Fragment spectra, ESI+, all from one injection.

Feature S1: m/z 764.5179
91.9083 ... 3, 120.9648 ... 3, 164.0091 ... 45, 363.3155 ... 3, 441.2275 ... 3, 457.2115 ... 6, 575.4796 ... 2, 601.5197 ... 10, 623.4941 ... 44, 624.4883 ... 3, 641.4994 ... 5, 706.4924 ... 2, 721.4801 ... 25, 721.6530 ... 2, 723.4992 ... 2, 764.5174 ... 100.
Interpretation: Likely formula C41H76NO8P ([M+Na]+, ion C41H76NNaO8P+). A better scan would help confirm this. Retention time: 322 s.

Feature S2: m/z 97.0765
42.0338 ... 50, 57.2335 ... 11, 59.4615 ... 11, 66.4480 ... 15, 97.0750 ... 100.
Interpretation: Likely formula C5H8N2 ([M+H]+, ion C5H9N2+). A better scan would help confirm this. Retention time: 324 s.
Structure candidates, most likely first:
  1,2-Dimethylimidazole, Cc1nccn1C as [M+H]+ 0.35
  1,3-dimethylimidazolium, Cn1cc[n+](C)c1 as [M]+ 0.03
  none of these 0.62

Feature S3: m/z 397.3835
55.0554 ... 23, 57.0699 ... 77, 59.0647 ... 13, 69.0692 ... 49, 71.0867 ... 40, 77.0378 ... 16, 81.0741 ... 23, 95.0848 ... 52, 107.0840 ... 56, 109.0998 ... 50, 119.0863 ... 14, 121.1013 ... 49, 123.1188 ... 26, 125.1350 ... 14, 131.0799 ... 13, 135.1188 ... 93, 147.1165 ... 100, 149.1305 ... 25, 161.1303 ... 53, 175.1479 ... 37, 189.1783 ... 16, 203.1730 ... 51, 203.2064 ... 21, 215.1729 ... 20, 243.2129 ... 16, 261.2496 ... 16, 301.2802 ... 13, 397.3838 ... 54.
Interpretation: The ion is C29H49+. Retention time: 326 s.

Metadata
Sample origin: Arabidopsis thaliana
Sample metadata: genotype: transgenic line 133 (introduced gene); method: Q-TOF positive MS/MS
Data set: Metabolomics Workbench ST000320 - GNPS - Single treatment gene impact on Arabidopsis metabolites
